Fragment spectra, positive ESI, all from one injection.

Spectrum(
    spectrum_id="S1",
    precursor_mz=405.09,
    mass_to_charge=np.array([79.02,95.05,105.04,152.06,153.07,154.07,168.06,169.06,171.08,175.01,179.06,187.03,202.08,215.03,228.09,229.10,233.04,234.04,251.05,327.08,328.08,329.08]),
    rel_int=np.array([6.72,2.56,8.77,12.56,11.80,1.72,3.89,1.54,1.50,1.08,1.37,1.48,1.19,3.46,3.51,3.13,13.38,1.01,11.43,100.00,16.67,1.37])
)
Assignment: Ion formula probably C21H18NaO7+. This ion alone may not settle the call. RT 232 s.

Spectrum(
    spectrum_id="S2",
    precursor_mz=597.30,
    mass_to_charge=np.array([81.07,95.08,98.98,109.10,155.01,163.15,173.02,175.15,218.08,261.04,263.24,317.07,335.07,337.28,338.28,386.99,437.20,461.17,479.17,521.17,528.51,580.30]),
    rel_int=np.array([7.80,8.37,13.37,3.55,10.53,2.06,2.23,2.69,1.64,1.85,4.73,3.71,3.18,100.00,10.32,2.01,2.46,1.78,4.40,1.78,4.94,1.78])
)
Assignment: Tentatively the lipid LPI 18:2 (C27H49O12P, [M+H]+). Estimated probability 0.64. RT 223 s.

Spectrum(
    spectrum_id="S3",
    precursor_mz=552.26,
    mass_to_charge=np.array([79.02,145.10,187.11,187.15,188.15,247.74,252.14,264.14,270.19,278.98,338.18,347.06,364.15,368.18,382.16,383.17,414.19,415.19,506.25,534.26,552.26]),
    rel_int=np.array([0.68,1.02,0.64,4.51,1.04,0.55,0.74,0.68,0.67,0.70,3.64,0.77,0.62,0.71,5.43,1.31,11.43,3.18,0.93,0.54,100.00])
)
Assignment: [M+Na]+ of C29H39NO8; a weak lead is CC=CC=CC=CC(=O)OC1C(OC)C2=C(C(=O)N(C(CCC(=O)O)C(=O)O)C2)C2(C)CCCC(C)(C)C12 or something close to it. Class: Carboxylic acids and derivatives. Estimated probability 0.56. RT 230 s.
Possible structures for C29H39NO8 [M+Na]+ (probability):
- CC=CC=CC=CC(=O)OC1C(OC)C2=C(C(=O)N(C(CCC(=O)O)C(=O)O)C2)C2(C)CCCC(C)(C)C12: 0.35
- something else: 0.65

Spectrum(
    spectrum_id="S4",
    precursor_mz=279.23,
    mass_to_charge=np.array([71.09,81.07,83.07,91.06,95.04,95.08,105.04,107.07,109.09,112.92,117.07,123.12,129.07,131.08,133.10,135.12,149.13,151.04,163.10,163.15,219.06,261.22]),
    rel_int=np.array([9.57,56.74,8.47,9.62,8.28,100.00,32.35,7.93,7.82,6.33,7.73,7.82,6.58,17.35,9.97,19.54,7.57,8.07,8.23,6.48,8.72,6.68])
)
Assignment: Ion formula probably C18H31O2+. Estimated probability 0.88. RT 231 s.
Possible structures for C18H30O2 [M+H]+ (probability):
- CC12CCC3C4CCC(O)CC4CCC3C1CCC2O: 0.14
- CC1(O)CCC2C3CCC4(C)C(O)CCC4C3CCC21: 0.09
- CC12CCC3C4CCCCC4C(O)CC3C1CCC2O: 0.04
- CC12CCC3C(CCC4OCCCC43C)C1CCC2O: 0.04
- something else: 0.69

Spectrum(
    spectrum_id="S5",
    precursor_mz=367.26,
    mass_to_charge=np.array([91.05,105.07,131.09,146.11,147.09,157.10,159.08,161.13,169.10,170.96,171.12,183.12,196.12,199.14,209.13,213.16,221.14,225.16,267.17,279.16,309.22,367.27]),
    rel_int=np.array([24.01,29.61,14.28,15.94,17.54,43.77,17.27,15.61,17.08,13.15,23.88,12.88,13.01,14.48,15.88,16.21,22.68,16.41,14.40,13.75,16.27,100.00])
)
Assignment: Ion formula probably C25H35O2+. RT 222 s.

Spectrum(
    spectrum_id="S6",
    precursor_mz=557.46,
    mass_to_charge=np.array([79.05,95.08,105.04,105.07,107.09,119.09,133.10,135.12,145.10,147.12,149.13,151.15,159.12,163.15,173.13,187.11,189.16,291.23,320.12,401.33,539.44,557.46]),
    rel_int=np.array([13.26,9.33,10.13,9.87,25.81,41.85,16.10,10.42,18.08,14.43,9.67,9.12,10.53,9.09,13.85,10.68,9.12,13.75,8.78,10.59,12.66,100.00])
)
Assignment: Ion formula probably C36H61O4+. This ion alone may not settle the call. Estimated probability 0.65. RT 231 s.

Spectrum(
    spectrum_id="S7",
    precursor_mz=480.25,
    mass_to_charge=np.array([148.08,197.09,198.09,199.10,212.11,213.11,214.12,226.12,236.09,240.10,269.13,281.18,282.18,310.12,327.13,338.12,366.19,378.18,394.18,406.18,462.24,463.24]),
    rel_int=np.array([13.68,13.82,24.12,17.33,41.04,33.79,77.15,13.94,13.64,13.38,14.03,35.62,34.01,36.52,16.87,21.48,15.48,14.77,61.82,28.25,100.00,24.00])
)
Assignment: [M+H]+ of C27H33N3O5; a weak lead is Fumitremorgin B, COc1ccc2c3c(n(CC=C(C)C)c2c1)C(C=C(C)C)N1C(=O)C2CCCN2C(=O)C1(O)C3O or something close to it. Class: Indoles and derivatives. Estimated probability 0.51. RT 225 s.
Possible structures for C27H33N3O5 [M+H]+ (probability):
- Fumitremorgin B, COc1ccc2c3c(n(CC=C(C)C)c2c1)C(C=C(C)C)N1C(=O)C2CCCN2C(=O)C1(O)C3O: 0.39
- COc1ccc2c3c(n(C(C)=C(C)C)c2c1)C(C=C(C)C)N1C(=O)C2CCCN2C(=O)C1(O)C3O: 0.06
- something else: 0.55

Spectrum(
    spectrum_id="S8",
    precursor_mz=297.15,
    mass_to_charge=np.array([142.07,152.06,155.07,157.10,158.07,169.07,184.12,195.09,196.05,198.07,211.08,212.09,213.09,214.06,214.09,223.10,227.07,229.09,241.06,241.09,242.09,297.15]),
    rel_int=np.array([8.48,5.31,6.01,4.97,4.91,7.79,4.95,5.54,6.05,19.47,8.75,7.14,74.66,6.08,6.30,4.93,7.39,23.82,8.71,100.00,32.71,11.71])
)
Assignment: [M+H]+ of C19H20O3; probably 3,9-dimethyl-8-(3-methylbut-2-enyl)dibenzouran-1,7-diol, CC(C)=CCc1c(O)cc2oc3cc(C)cc(O)c3c2c1C or a near isomer. Estimated probability 0.77. RT 228 s.
Possible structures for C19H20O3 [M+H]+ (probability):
- 3,9-dimethyl-8-(3-methylbut-2-enyl)dibenzouran-1,7-diol, CC(C)=CCc1c(O)cc2oc3cc(C)cc(O)c3c2c1C: 0.28
- Karnatakafuran B, CC(C)=CCc1c(C)c(O)cc2oc3cc(C)cc(O)c3c12: 0.16
- something else: 0.56

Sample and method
Acquired on: Maxis II HD Bruker q-TOF
Study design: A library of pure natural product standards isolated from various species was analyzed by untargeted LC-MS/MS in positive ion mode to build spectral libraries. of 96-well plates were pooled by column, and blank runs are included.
Run type: standard
Project: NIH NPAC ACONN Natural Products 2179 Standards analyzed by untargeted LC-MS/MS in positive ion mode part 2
